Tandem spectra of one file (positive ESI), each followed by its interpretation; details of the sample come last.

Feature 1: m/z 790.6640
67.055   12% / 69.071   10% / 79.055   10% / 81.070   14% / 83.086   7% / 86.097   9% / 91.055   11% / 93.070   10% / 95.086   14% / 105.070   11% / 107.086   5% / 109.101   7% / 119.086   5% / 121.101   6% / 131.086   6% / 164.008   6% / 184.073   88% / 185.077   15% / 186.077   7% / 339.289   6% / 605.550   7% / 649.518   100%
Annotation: Fragments with one fitting formula: 109.101 C8H13+, 107.086 C8H11+, 105.070 C8H9+, 95.086 C7H11+, 93.070 C7H9+, 91.055 C7H7+, 86.097 C5H12N+, 83.086 C6H11+, 81.070 C6H9+, 79.055 C6H7+, 69.071 C5H9+, 67.055 C5H7+. Collision energy 25.

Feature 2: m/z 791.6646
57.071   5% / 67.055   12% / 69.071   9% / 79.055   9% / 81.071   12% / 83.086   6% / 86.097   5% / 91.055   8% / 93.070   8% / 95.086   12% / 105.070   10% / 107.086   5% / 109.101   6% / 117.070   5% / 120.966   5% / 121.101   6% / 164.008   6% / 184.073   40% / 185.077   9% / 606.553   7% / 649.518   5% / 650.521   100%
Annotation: Tentative composition C44H92N2O7P+. This ion alone may not settle the call. Collision energy 25.

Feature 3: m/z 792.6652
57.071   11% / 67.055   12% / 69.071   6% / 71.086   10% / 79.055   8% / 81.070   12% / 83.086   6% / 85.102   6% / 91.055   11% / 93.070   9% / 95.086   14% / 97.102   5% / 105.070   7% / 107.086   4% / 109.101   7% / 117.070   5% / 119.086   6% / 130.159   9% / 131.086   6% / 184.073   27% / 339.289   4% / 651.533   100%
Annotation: Fragments with one fitting formula: 109.101 C8H13+, 105.070 C8H9+, 95.086 C7H11+, 93.070 C7H9+, 91.055 C7H7+, 85.102 C6H13+, 83.086 C6H11+, 81.070 C6H9+, 79.055 C6H7+, 71.086 C5H11+, 69.071 C5H9+, 67.055 C5H7+, 57.071 C4H9+. Collision energy 25.

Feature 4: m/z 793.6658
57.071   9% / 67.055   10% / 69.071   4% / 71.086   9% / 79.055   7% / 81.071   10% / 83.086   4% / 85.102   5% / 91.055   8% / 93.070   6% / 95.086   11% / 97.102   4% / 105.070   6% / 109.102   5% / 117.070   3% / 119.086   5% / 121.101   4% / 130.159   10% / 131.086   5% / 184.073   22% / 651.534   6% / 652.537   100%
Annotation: Fragments with one fitting formula: 109.102 C8H13+, 105.070 C8H9+, 95.086 C7H11+, 93.070 C7H9+, 91.055 C7H7+, 85.102 C6H13+, 81.071 C6H9+, 79.055 C6H7+, 71.086 C5H11+, 67.055 C5H7+, 57.071 C4H9+. Collision energy 25.

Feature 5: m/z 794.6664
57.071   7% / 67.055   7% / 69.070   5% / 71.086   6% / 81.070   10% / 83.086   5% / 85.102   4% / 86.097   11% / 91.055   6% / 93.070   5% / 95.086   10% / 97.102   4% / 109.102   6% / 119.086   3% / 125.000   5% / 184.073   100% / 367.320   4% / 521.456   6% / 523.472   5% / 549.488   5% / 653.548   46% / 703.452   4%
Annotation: Fragments with one fitting formula: 109.102 C8H13+, 95.086 C7H11+, 91.055 C7H7+, 86.097 C5H12N+, 83.086 C6H11+, 81.070 C6H9+, 71.086 C5H11+, 69.070 C5H9+, 67.055 C5H7+, 57.071 C4H9+. Collision energy 25.

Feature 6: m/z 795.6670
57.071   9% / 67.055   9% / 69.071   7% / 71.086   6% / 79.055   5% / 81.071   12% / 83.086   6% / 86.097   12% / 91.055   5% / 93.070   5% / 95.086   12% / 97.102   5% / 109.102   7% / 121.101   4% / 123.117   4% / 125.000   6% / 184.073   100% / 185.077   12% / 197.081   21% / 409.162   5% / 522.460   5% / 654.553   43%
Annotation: Fragments with one fitting formula: 109.102 C8H13+, 95.086 C7H11+, 91.055 C7H7+, 86.097 C5H12N+, 83.086 C6H11+, 81.071 C6H9+, 71.086 C5H11+, 69.071 C5H9+, 67.055 C5H7+, 57.071 C4H9+. Collision energy 25.

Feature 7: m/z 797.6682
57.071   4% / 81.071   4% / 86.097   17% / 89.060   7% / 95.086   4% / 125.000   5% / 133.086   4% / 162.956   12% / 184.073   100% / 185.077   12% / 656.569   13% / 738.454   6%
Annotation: Fragments with one fitting formula: 89.060 C4H9O2+, 86.097 C5H12N+. Collision energy 25.

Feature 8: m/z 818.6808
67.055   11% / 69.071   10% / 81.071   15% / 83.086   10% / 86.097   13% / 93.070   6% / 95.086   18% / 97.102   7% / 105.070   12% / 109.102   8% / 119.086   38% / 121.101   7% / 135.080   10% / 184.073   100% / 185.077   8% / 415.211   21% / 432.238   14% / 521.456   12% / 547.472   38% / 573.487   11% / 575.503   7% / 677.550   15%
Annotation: Fragments with one fitting formula: 109.102 C8H13+, 105.070 C8H9+, 97.102 C7H13+, 95.086 C7H11+, 93.070 C7H9+, 86.097 C5H12N+, 83.086 C6H11+, 81.071 C6H9+, 69.071 C5H9+, 67.055 C5H7+. Collision energy 25.

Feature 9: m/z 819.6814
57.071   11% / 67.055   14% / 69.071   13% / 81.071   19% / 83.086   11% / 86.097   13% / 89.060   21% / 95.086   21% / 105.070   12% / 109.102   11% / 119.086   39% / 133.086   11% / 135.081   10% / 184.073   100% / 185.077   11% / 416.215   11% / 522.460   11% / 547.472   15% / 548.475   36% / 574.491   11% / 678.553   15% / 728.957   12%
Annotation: Fragments with one fitting formula: 109.102 C8H13+, 105.070 C8H9+, 95.086 C7H11+, 89.060 C4H9O2+, 86.097 C5H12N+, 83.086 C6H11+, 81.071 C6H9+, 69.071 C5H9+, 67.055 C5H7+. Commonly read as 89.060 (polyethylene glycol unit), though other structures fit. Collision energy 25.

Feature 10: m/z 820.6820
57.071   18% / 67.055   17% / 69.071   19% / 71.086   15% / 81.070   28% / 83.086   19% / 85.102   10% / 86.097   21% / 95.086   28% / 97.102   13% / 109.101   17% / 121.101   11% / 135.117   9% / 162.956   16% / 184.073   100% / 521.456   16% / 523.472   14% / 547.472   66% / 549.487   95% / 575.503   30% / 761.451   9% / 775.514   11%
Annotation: Fragments with one fitting formula: 109.101 C8H13+, 97.102 C7H13+, 95.086 C7H11+, 86.097 C5H12N+, 85.102 C6H13+, 83.086 C6H11+, 81.070 C6H9+, 71.086 C5H11+, 69.071 C5H9+, 67.055 C5H7+, 57.071 C4H9+. Collision energy 25.

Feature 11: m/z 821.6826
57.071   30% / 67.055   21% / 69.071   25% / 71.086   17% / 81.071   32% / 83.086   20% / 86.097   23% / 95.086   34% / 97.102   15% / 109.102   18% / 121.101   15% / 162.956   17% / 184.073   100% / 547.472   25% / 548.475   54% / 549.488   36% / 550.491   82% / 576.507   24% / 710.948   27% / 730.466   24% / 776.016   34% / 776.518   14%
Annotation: Fragments with one fitting formula: 109.102 C8H13+, 97.102 C7H13+, 95.086 C7H11+, 86.097 C5H12N+, 83.086 C6H11+, 81.071 C6H9+, 71.086 C5H11+, 69.071 C5H9+, 67.055 C5H7+. Collision energy 25.

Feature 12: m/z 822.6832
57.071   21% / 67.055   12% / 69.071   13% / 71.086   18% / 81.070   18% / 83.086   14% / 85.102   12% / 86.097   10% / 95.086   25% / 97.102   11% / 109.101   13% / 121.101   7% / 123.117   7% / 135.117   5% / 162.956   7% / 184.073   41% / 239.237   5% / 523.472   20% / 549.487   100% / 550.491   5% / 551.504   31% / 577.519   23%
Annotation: Fragments with one fitting formula: 109.101 C8H13+, 97.102 C7H13+, 95.086 C7H11+, 86.097 C5H12N+, 85.102 C6H13+, 83.086 C6H11+, 81.070 C6H9+, 71.086 C5H11+, 69.071 C5H9+, 67.055 C5H7+, 57.071 C4H9+. Collision energy 25.

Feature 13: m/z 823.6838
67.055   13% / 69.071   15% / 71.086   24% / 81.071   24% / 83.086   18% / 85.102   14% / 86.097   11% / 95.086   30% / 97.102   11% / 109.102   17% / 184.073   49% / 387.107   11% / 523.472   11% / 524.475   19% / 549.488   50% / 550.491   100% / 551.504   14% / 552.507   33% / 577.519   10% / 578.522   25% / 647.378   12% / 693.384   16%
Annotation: Fragments with one fitting formula: 109.102 C8H13+, 97.102 C7H13+, 95.086 C7H11+, 86.097 C5H12N+, 85.102 C6H13+, 83.086 C6H11+, 81.071 C6H9+, 71.086 C5H11+, 69.071 C5H9+, 67.055 C5H7+. Collision energy 25.

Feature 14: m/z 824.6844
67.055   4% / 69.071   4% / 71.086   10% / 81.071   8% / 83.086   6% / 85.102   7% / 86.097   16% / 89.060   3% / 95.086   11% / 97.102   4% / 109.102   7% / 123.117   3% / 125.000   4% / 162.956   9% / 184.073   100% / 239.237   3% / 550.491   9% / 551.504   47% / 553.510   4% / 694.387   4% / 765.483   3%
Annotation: Fragments with one fitting formula: 109.102 C8H13+, 95.086 C7H11+, 86.097 C5H12N+, 85.102 C6H13+, 83.086 C6H11+, 81.071 C6H9+, 71.086 C5H11+. Collision energy 25.

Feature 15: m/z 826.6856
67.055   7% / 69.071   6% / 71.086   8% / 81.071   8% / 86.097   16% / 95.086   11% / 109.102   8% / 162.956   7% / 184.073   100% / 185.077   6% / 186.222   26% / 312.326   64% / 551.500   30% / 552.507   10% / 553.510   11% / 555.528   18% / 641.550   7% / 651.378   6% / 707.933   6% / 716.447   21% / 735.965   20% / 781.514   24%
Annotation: Fragments with one fitting formula: 109.102 C8H13+, 95.086 C7H11+, 86.097 C5H12N+, 81.071 C6H9+, 71.086 C5H11+, 69.071 C5H9+, 67.055 C5H7+. Collision energy 25.

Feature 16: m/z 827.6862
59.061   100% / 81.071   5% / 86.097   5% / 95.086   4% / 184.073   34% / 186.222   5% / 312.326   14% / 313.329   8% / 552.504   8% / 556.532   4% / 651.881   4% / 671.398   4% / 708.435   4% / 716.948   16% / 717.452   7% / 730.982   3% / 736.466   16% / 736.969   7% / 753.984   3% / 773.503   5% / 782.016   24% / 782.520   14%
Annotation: Fragments with one fitting formula: 86.097 C5H12N+, 59.061 C2H7N2+. Collision energy 25.

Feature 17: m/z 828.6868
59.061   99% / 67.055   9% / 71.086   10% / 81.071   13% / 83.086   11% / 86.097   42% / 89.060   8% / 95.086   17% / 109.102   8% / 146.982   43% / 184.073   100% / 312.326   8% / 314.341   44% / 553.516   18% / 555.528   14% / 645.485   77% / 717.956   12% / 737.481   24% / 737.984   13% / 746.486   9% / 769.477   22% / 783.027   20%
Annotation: Tentative composition C48H95NO7P+. The call may need more than this one scan. Collision energy 25.

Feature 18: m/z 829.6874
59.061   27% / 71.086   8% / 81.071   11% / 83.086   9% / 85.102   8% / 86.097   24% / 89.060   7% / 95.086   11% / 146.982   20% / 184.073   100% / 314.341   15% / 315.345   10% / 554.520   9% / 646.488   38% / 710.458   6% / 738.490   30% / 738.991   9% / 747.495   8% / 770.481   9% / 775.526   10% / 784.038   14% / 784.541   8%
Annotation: Fragments with one fitting formula: 95.086 C7H11+, 89.060 C4H9O2+, 86.097 C5H12N+, 85.102 C6H13+, 83.086 C6H11+, 81.071 C6H9+, 71.086 C5H11+, 59.061 C2H7N2+. Collision energy 25.

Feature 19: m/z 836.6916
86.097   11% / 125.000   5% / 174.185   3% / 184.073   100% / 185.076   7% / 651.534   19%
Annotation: Tentative composition C46H96N2O8P+. The selected precursor is its M+1 isotope peak. Collision energy 25.

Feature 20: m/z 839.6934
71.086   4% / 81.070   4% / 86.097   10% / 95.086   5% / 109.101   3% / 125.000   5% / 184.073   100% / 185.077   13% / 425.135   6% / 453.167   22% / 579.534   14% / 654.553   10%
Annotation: Fragments with one fitting formula: 95.086 C7H11+, 86.097 C5H12N+. Collision energy 25.

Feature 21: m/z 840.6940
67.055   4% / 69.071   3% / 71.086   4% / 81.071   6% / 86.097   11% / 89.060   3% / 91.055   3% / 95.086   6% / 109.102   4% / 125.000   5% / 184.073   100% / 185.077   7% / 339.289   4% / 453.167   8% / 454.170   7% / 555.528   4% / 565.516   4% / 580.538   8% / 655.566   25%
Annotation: Fragments with one fitting formula: 95.086 C7H11+, 86.097 C5H12N+, 81.071 C6H9+. Collision energy 25.

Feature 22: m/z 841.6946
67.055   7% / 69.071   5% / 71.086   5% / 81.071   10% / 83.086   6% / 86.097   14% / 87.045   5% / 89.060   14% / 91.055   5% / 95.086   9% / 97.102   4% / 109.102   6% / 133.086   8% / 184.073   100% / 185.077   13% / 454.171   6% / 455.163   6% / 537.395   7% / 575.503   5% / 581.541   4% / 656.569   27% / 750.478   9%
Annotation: Fragments with one fitting formula: 109.102 C8H13+, 95.086 C7H11+, 91.055 C7H7+, 89.060 C4H9O2+, 86.097 C5H12N+, 83.086 C6H11+, 81.071 C6H9+, 69.071 C5H9+, 67.055 C5H7+. Collision energy 25.

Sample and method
Sample origin: Mus musculus
Instrument: Thermo Q Exactive Plus Orbitrap
Preparation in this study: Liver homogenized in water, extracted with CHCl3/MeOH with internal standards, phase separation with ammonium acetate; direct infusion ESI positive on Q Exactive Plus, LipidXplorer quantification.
Material: liver
Treatment: vehicle (PBS)
Time: 12 weeks
Sample metadata: chromatography: None (Direct infusion); sample source: Liver
Project: Investigation of Hepatic Lipid Alterations Following and Nanoplastic-Ingestion
Accession: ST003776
